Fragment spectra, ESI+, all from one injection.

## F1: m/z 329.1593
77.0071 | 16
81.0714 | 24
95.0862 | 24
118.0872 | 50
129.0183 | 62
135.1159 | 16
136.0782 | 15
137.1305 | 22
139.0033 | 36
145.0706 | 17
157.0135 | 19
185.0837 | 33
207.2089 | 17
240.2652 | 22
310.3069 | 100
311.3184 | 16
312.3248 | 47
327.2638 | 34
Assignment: Best ion formula, uncertain: C16H25O7+. Much of the strong signal is not assigned to this ion. tR 409 s.

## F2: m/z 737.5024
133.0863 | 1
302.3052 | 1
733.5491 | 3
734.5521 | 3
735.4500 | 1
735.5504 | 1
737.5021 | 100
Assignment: Best ion formula, uncertain: C36H74NaO13+. Another ion of the same compound would help confirm this. tR 395 s.

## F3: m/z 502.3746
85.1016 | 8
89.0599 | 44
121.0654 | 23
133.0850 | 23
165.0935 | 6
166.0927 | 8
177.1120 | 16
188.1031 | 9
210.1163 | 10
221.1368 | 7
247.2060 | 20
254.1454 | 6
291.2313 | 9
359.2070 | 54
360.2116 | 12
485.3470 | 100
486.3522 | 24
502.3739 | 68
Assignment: Likely formula C27H48O7 ([M+NH4]+, ion C27H52NO7+). Likely class: Benzene and substituted derivatives. tR 390 s.
Ranked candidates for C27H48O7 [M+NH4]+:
- CCCCCCC(C)(C)c1ccc(OCCOCCOCCOCCOCCOCCO)cc1 13%
- CCCCCCCCCc1ccc(OCCOCCOCCOCCOCCOCCO)cc1 12%
- none of these 75%
Fragment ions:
- 502.3739 precursor
- 485.3470 C27H49O7+ (loss of NH3)
- 359.2070 C18H31O7+ (loss of C9H21N)
- 247.2060 C17H27O+
- 121.0654 C8H9O+
- 85.1016 C6H13+

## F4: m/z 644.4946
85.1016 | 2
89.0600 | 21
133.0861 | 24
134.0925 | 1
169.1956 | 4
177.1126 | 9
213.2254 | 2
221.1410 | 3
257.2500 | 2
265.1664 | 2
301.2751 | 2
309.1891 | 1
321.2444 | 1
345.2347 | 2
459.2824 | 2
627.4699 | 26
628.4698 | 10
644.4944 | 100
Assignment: [M+NH4]+ of C32H66O11; a weak lead is CCCCCCCCCCCCOCCOCCOCCOCCOCCOCCOCCOCCOCCOCCO or something close to it. Likely class: Organooxygen compounds. tR 397 s.
Ranked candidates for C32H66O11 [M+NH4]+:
- CCCCCCCCCCCCOCCOCCOCCOCCOCCOCCOCCOCCOCCOCCO 51%
- none of these 49%
Fragment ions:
- 644.4944 precursor
- 627.4699 C32H67O11+ (loss of NH3)
- 459.2824 C20H43O11+ (loss of C12H27N)
- 301.2751 C18H37O3+
- 169.1956 C12H25+
- 89.0600 C4H9O2+
- 85.1016 C6H13+

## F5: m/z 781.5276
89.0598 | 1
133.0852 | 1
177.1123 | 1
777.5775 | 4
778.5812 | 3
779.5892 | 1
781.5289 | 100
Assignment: Best ion formula, uncertain: C38H78NaO14+. Another ion of the same compound would help confirm this. tR 395 s.

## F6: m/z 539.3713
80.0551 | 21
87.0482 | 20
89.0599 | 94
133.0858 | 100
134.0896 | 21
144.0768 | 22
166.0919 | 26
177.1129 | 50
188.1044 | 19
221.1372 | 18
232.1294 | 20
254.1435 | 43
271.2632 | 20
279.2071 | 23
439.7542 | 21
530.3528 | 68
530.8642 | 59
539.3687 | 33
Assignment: Best ion formula, uncertain: C27H53O10+. What was isolated is the M+2 isotope of that ion. tR 407 s.

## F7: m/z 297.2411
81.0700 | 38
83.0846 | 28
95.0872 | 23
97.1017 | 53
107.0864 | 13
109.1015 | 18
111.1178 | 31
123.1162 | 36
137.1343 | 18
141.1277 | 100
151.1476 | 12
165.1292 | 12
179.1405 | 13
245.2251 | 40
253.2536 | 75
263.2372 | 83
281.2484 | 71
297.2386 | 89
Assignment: By mass alone: 141.1277 C9H17O+, 109.1015 C8H13+, 97.1017 C7H13+, 81.0700 C6H9+. tR 405 s.

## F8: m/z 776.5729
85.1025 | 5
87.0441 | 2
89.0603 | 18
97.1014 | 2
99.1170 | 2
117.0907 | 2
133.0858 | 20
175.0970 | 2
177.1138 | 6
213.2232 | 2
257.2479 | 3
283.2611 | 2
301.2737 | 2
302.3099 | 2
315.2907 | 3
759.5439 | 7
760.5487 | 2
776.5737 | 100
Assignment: [M+NH4]+ of C38H78O14; a weak lead is CCCCCCCCCCCCOCCOCCOCCOCCOCCOCCOCCOCCOCCOCCOCCOCCOCCO or something close to it. Likely class: Organooxygen compounds. tR 394 s.
Ranked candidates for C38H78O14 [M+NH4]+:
- CCCCCCCCCCCCOCCOCCOCCOCCOCCOCCOCCOCCOCCOCCOCCOCCOCCO 37%
- none of these 63%
Fragment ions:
- 776.5737 precursor
- 315.2907 C19H39O3+
- 301.2737 C18H37O3+
- 257.2479 C16H33O2+
- 175.0970 C8H15O4+
- 117.0907 C6H13O2+
- 99.1170 C7H15+
- 97.1014 C7H13+
- 89.0603 C4H9O2+
- 87.0441 C4H7O2+

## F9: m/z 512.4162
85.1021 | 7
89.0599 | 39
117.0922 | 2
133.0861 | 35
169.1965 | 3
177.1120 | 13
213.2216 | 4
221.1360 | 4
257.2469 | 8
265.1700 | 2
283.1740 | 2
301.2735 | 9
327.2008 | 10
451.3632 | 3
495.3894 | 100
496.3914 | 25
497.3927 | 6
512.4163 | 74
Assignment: [M+NH4]+ of C26H54O8; a weak lead is Dodecylheptaglycol, CCCCCCCCCCCCOCCOCCOCCOCCOCCOCCOCCO or something close to it. Likely class: Organooxygen compounds. tR 400 s.
Ranked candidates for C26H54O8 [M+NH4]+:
- Dodecylheptaglycol, CCCCCCCCCCCCOCCOCCOCCOCCOCCOCCOCCO 69%
- none of these 31%
Fragment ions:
- 495.3894 C26H55O8+ (loss of NH3)
- 327.2008 C14H31O8+ (loss of C12H27N)
- 213.2216 C14H29O+
- 89.0599 C4H9O2+
- 85.1021 C6H13+

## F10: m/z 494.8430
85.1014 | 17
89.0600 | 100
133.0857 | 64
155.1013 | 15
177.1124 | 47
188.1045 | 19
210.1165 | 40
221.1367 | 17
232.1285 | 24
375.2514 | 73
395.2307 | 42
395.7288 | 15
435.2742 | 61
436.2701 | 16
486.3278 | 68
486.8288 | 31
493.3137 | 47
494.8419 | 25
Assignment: By mass alone: 89.0600 C4H9O2+, 85.1014 C6H13+. Often a marker: 89.0600 (polyethylene glycol unit); isomers are possible. tR 409 s.

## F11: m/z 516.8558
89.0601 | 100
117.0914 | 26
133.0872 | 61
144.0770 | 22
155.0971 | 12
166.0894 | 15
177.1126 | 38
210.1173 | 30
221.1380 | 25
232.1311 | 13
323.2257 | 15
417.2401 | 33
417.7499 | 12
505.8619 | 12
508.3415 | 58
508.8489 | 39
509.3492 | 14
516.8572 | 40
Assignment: By mass alone: 144.0770 C5H10N3O2+, 117.0914 C6H13O2+, 89.0601 C4H9O2+. Often a marker: 89.0601 (polyethylene glycol unit); isomers are possible. tR 408 s.

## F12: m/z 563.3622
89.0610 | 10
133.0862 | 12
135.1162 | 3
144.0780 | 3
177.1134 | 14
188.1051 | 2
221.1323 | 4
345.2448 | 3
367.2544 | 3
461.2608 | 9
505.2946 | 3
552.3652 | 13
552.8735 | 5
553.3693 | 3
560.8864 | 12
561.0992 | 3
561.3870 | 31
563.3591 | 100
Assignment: Unassigned. tR 407 s.

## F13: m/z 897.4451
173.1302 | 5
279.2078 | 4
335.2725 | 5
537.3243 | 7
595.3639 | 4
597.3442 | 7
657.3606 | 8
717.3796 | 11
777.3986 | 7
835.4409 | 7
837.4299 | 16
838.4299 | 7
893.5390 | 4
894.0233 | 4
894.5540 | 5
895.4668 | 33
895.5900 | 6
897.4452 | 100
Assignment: Best ion formula, uncertain: C43H70NaO18+. This scan alone may not settle the call. tR 404 s.

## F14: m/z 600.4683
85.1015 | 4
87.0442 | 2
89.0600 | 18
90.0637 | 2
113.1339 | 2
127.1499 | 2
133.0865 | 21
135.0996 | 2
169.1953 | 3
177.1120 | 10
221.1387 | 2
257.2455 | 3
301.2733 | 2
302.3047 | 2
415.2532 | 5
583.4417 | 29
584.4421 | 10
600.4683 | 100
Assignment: [M+NH4]+ of C30H62O10; a weak lead is Polidocanol, CCCCCCCCCCCCOCCOCCOCCOCCOCCOCCOCCOCCOCCO or something close to it. Likely class: Organooxygen compounds. tR 398 s.
Ranked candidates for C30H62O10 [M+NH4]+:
- Polidocanol, CCCCCCCCCCCCOCCOCCOCCOCCOCCOCCOCCOCCOCCO 56%
- none of these 44%
Fragment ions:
- 600.4683 precursor
- 583.4417 C30H63O10+ (loss of NH3)
- 415.2532 C18H39O10+ (loss of C12H27N)
- 302.3047 C18H40NO2+
- 301.2733 C18H37O3+
- 221.1387 C10H21O5+
- 169.1953 C12H25+
- 89.0600 C4H9O2+
- 87.0442 C4H7O2+
- 85.1015 C6H13+

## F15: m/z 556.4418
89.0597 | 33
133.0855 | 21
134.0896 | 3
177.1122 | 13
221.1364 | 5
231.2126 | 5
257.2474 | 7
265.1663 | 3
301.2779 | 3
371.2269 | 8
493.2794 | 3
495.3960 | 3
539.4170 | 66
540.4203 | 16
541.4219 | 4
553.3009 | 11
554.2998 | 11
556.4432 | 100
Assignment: [M+NH4]+ of C28H58O9; a weak lead is Octaethylene glycol monododecyl ether, CCCCCCCCCCCCOCCOCCOCCOCCOCCOCCOCCOCCO or something close to it. tR 400 s.
Ranked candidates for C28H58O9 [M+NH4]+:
- Octaethylene glycol monododecyl ether, CCCCCCCCCCCCOCCOCCOCCOCCOCCOCCOCCOCCO 62%
- none of these 38%
Fragment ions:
- 556.4432 precursor
- 539.4170 C28H59O9+ (loss of NH3)
- 371.2269 C16H35O9+ (loss of C12H27N)
- 257.2474 C16H33O2+
- 89.0597 C4H9O2+

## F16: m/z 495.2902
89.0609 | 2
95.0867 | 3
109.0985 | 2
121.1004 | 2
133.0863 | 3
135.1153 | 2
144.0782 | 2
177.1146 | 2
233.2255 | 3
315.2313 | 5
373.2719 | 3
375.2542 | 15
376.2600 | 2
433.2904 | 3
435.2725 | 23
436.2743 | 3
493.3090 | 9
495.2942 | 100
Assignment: Unknown. tR 404 s.

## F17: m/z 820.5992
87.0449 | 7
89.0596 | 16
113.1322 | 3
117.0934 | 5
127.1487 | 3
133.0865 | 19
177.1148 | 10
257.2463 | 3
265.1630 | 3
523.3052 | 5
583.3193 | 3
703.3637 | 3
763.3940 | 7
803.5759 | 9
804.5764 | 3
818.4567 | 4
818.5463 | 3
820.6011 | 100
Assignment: The ion is C40H86NO15+. Likely class: Organooxygen compounds. This scan alone may not settle the call. tR 395 s.
Fragment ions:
- 820.6011 precursor
- 803.5759 C40H83O15+ (loss of NH3)
- 127.1487 C9H19+
- 113.1322 C8H17+
- 89.0596 C4H9O2+
- 87.0449 C4H7O2+

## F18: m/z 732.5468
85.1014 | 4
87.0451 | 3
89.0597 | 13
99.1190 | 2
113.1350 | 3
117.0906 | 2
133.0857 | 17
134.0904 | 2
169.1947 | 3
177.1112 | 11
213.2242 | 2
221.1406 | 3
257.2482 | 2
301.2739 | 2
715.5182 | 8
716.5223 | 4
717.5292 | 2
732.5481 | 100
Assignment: [M+NH4]+ of C36H74O13; a weak lead is CCCCCCCCCCCCOCCOCCOCCOCCOCCOCCOCCOCCOCCOCCOCCOCCO or something close to it. Likely class: Organooxygen compounds. tR 395 s.
Ranked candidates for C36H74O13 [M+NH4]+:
- CCCCCCCCCCCCOCCOCCOCCOCCOCCOCCOCCOCCOCCOCCOCCOCCO 42%
- none of these 58%
Fragment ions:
- 732.5481 precursor
- 301.2739 C18H37O3+
- 257.2482 C16H33O2+
- 221.1406 C13H19NO2+•
- 169.1947 C12H25+
- 117.0906 C6H13O2+
- 89.0597 C4H9O2+
- 87.0451 C4H7O2+
- 85.1014 C6H13+

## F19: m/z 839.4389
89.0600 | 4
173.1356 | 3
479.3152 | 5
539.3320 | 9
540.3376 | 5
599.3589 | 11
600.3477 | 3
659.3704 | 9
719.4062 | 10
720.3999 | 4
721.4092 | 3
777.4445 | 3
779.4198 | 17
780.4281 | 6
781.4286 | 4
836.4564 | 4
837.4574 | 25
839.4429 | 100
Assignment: Best ion formula, uncertain: C41H68NaO16+. This scan alone may not settle the call. tR 407 s.

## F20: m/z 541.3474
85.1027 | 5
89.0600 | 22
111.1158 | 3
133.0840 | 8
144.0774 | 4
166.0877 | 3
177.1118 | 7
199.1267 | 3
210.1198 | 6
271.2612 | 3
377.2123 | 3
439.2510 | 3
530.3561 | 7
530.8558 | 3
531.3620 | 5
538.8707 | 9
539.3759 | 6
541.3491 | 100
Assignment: By mass alone: 144.0774 C5H10N3O2+, 89.0600 C4H9O2+. Often a marker: 89.0600 (polyethylene glycol unit); isomers are possible. tR 407 s.

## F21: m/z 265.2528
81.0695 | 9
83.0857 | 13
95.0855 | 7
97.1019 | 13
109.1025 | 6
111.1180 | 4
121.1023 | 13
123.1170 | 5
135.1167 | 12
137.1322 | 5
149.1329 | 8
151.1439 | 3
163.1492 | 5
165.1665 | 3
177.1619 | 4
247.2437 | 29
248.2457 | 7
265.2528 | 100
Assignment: The ion is C18H33O+. Likely class: Fatty Acyls. tR 392 s.
Fragment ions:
- 265.2528 precursor
- 163.1492 C12H19+ (loss of C6H14O)
- 149.1329 C11H17+ (loss of C7H16O)
- 137.1322 C10H17+ (loss of C8H16O)
- 135.1167 C10H15+ (loss of C8H18O)
- 123.1170 C9H15+ (loss of C9H18O)
- 121.1023 C9H13+ (loss of C9H20O)
- 111.1180 C8H15+ (loss of C10H18O)
- 97.1019 C7H13+ (loss of C11H20O)
- 95.0855 C7H11+ (loss of C11H22O)
- 83.0857 C6H11+ (loss of C12H22O)
- 81.0695 C6H9+ (loss of C12H24O)

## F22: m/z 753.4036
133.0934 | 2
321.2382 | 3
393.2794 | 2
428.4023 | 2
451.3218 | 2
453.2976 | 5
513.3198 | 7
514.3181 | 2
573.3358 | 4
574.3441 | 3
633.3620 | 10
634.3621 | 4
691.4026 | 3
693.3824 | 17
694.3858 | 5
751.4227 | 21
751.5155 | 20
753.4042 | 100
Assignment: Neutral losses: C2H4O2 to 693.3824. tR 404 s.

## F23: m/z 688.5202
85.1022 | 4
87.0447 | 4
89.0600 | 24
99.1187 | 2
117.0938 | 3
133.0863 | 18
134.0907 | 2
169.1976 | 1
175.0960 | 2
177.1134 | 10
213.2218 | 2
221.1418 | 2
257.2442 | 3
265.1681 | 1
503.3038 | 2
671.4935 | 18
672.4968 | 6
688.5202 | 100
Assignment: Likely formula C34H70O12 ([M+NH4]+, ion C34H74NO12+). Likely class: Organooxygen compounds. tR 396 s.
Ranked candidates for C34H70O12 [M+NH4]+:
- CCCCCCCCCCCCOCCOCCOCCOCCOCCOCCOCCOCCOCCOCCOCCO 48%
- none of these 52%
Fragment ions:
- 688.5202 precursor
- 671.4935 C34H71O12+ (loss of NH3)
- 213.2218 C14H29O+
- 175.0960 C8H15O4+
- 89.0600 C4H9O2+
- 87.0447 C4H7O2+
- 85.1022 C6H13+

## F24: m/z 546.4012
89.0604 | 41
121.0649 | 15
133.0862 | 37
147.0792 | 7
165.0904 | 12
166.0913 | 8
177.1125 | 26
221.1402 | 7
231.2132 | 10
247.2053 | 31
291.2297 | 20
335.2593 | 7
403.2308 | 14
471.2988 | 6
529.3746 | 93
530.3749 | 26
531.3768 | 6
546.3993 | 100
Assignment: [M+NH4]+ of C29H52O8; a weak lead is CCCCCCCCCc1ccc(OCCOCCOCCOCCOCCOCCOCCO)cc1 or something close to it. tR 389 s.
Ranked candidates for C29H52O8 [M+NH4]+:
- CCCCCCC(C)(C)c1ccc(OCCOCCOCCOCCOCCOCCOCCO)cc1 21%
- CCCCCCCCCc1ccc(OCCOCCOCCOCCOCCOCCOCCO)cc1 12%
- none of these 67%
Fragment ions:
- 546.3993 precursor
- 529.3746 C29H53O8+ (loss of NH3)
- 247.2053 C17H27O+
- 165.0904 C10H13O2+
- 121.0649 C8H9O+

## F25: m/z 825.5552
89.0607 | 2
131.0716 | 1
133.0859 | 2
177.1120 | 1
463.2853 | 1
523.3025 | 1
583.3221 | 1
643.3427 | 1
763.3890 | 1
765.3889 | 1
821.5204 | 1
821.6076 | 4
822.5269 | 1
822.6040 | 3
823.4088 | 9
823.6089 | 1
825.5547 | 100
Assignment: Best ion formula, uncertain: C40H82NaO15+. Another ion of the same compound would help confirm this. tR 395 s.

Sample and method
Source: Homo sapiens
MS platform: maXis
Study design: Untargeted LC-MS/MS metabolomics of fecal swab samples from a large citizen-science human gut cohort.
Clinical group: unhealthy (not otherwise specified)
Extract: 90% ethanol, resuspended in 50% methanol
Material: feces
Data set: AmericanGut3K dataset
Keywords: Fecal
